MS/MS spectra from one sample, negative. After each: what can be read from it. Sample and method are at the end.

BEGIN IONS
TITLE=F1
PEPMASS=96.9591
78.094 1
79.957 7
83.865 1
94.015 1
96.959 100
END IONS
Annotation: Likely inorganic or metal-containing ion. Confidence 0.65. RT 12.0 min. Energy setting: 30.

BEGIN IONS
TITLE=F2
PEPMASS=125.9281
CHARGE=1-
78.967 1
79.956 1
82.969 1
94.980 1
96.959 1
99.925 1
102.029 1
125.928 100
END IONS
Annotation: Likely inorganic or metal-containing ion. Confidence 0.65. RT 12.0 min. Energy setting: 30.

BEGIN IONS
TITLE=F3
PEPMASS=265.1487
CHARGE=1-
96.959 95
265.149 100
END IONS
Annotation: Ion formula C12H25O4S-; adduct and structure open. A better scan would help confirm this. RT 12.0 min. Energy setting: 30.

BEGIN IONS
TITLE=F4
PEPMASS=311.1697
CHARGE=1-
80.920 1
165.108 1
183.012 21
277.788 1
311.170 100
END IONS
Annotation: Ion formula C17H27O3S-; adduct and structure open. A better scan would help confirm this. RT 12.0 min. Energy setting: 30.

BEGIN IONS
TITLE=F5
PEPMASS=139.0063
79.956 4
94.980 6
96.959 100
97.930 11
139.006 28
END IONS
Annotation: Ion C3H7O4S-, likely [M-H]- of C3H8O4S; structure open. RT 12.0 min. Energy setting: 30.

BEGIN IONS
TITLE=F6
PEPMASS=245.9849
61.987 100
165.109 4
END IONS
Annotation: Likely inorganic or metal-containing ion. A better scan would help confirm this. Confidence 0.78. RT 12.0 min. Energy setting: 30.

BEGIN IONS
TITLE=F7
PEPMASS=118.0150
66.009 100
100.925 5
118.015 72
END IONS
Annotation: Ion formula C3H4NO4-; adduct and structure open. A better scan would help confirm this. RT 12.0 min. Energy setting: 30.

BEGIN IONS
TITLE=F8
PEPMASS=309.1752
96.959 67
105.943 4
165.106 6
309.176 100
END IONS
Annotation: Ion formula probably C14H29O5S-. A better scan would help confirm this. RT 12.0 min. Energy setting: 30.

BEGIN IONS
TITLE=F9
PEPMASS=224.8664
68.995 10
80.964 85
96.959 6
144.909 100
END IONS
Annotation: Likely inorganic or metal-containing ion. Confidence 0.80. RT 12.0 min. Energy setting: 30.

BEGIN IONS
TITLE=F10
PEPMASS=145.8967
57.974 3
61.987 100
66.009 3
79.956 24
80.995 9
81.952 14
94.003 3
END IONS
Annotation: Likely inorganic or metal-containing ion. Confidence 0.80. The spectrum may be mixed. RT 12.0 min. Energy setting: 30.

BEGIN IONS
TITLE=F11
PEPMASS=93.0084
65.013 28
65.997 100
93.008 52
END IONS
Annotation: Losses from the precursor: HCN to 65.997, CO to 65.013. Formula: undetermined. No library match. RT 12.0 min. Energy setting: 30.

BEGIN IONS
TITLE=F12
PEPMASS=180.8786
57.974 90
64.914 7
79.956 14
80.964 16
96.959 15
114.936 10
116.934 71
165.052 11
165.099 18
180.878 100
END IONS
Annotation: Likely inorganic or metal-containing ion. Confidence 0.80. RT 12.0 min. Energy setting: 30.

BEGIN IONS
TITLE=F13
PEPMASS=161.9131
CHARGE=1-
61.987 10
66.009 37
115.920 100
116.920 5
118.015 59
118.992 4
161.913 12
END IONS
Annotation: Likely inorganic or metal-containing ion. Confidence 0.80. RT 12.0 min. Energy setting: 30.

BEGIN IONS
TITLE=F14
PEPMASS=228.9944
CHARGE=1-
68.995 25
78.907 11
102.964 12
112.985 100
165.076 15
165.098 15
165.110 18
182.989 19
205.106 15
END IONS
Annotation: Ion formula C4H3F6O4-; adduct and structure open. A better scan would help confirm this. RT 12.0 min. Energy setting: 30.

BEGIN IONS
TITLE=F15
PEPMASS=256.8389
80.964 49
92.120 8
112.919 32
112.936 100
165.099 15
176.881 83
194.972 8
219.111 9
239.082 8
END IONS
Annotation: Likely inorganic or metal-containing ion. Confidence 0.80. RT 12.1 min. Energy setting: 30.

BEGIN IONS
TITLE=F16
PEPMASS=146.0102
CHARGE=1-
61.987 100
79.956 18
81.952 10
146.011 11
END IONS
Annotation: Likely inorganic or metal-containing ion. Confidence 0.80. RT 12.1 min. Energy setting: 30.

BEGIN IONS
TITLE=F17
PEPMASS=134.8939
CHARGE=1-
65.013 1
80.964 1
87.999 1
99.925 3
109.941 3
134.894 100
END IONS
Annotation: Likely inorganic or metal-containing ion. Confidence 0.80. RT 12.1 min. Energy setting: 30.

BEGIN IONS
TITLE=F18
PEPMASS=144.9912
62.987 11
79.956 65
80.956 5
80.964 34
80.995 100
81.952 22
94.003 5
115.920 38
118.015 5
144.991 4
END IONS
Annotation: Likely inorganic or metal-containing ion. Confidence 0.80. RT 12.1 min. Energy setting: 30.

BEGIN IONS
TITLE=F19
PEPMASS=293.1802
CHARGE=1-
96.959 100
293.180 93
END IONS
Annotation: Ion formula C14H29O4S-; adduct and structure open. A better scan would help confirm this. RT 12.1 min. Energy setting: 30.

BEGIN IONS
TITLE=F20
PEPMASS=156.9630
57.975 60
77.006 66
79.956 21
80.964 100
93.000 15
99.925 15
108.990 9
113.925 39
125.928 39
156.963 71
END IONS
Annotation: Likely inorganic or metal-containing ion. Confidence 0.80. RT 12.1 min. Energy setting: 30.

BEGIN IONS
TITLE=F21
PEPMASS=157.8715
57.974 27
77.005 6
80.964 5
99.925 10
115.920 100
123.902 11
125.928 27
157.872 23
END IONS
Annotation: Likely inorganic or metal-containing ion. Confidence 0.80. The spectrum may be mixed. RT 12.1 min. Energy setting: 30.

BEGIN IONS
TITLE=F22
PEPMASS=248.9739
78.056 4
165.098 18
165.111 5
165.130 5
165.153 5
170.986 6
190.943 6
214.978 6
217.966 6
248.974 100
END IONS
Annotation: Formula: undetermined. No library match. RT 12.1 min. Energy setting: 30.

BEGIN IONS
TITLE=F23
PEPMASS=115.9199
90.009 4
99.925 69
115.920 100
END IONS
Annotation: Likely inorganic or metal-containing ion. Confidence 0.80. RT 12.1 min. Energy setting: 30.

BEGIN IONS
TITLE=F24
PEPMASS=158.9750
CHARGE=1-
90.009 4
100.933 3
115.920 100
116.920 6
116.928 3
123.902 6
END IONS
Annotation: Likely inorganic or metal-containing ion. Confidence 0.80. The spectrum may be mixed. RT 12.1 min. Energy setting: 30.

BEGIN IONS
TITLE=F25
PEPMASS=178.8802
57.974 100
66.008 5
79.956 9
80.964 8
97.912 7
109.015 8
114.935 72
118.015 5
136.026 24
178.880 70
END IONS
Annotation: Likely inorganic or metal-containing ion. Confidence 0.80. RT 12.1 min. Energy setting: 30.

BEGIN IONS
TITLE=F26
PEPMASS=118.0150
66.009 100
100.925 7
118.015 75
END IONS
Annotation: Ion formula C3H4NO4-; adduct and structure open. A better scan would help confirm this. RT 12.1 min. Energy setting: 30.

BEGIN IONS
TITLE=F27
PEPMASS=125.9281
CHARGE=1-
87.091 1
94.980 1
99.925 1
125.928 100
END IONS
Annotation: Likely inorganic or metal-containing ion. A better scan would help confirm this. Confidence 0.78. RT 12.1 min. Energy setting: 30.

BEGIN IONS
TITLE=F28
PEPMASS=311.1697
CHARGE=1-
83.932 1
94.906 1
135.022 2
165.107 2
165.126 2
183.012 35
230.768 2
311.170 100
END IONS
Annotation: Ion C17H27O3S-, likely [M-H]- of C17H28O3S; structure open. A better scan would help confirm this. Confidence 0.93. RT 12.1 min. Energy setting: 30.
Annotated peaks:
311.170 C17H27O3S- (precursor)
183.012 C8H7O3S-
Possible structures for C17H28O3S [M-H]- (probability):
4-undecan-3-ylbenzenesulfonic acid, CCCCCCCCC(CC)c1ccc(S(=O)(=O)O)cc1 (12%)
4-undecan-6-ylbenzenesulfonic acid, CCCCCC(CCCCC)c1ccc(S(=O)(=O)O)cc1 (10%)
C11-LAS, CCCCCCC(CCCC)c1ccc(S(=O)(=O)O)cc1 (6%)
4-undecan-2-ylbenzenesulfonic acid, CCCCCCCCCC(C)c1ccc(S(=O)(=O)O)cc1 (6%)
none of these (66%)

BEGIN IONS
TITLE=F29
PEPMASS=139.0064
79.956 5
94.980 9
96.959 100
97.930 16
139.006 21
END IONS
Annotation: Ion C3H7O4S-, likely [M-H]- of C3H8O4S; structure open. RT 12.1 min. Energy setting: 30.

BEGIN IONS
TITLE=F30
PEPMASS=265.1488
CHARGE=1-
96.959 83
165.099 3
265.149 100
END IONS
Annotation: Ion formula C12H25O4S-; adduct and structure open. A better scan would help confirm this. RT 12.1 min. Energy setting: 30.

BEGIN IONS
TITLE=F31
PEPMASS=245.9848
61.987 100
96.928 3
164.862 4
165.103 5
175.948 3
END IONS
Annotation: Likely inorganic or metal-containing ion. Confidence 0.65. RT 12.1 min. Energy setting: 30.

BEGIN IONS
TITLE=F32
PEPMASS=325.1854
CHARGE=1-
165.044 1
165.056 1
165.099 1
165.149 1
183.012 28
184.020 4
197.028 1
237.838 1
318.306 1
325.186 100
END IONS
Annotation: Ion C18H29O3S-, likely [M-H]- of C18H30O3S; structure open. A better scan would help confirm this. Confidence 0.93. RT 12.1 min. Energy setting: 30.
Annotated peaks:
325.186 C18H29O3S- (precursor)
197.028 C9H9O3S-
184.020 C8H8O3S-•
183.012 C8H7O3S-
Possible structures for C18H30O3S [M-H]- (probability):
4-dodecan-3-ylbenzenesulfonic acid, CCCCCCCCCC(CC)c1ccc(S(=O)(=O)O)cc1 (16%)
4-dodecan-6-ylbenzenesulfonic acid, CCCCCCC(CCCCC)c1ccc(S(=O)(=O)O)cc1 (11%)
4-dodecan-2-ylbenzenesulfonic acid, CCCCCCCCCCC(C)c1ccc(S(=O)(=O)O)cc1 (6%)
Dodecylbenzenesulfonic acid, CCCCCCCCCCCCc1ccc(S(=O)(=O)O)cc1 (5%)
none of these (62%)

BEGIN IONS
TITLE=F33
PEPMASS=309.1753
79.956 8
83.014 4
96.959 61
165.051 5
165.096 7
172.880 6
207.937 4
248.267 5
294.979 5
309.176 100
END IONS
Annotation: Ion C14H29O5S-, likely [M-H]- of C14H30O5S; structure open. RT 12.1 min. Energy setting: 30.

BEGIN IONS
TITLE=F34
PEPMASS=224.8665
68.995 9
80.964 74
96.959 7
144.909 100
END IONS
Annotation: Likely inorganic or metal-containing ion. Confidence 0.80. RT 12.2 min. Energy setting: 30.

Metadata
Sample origin: Homo sapiens
Mass spectrometer: Thermo Q Exactive Orbitrap
Material: cultured cells
Strain: T24 bladder cancer cell line
Method: negative mode, reversed phase
Time: 24 h
Sample: sample source: T24 cells; chromatography: Reversed phase; Acquity UPLC HSS T3 (150 x 2.1mm,1.8um)
Title: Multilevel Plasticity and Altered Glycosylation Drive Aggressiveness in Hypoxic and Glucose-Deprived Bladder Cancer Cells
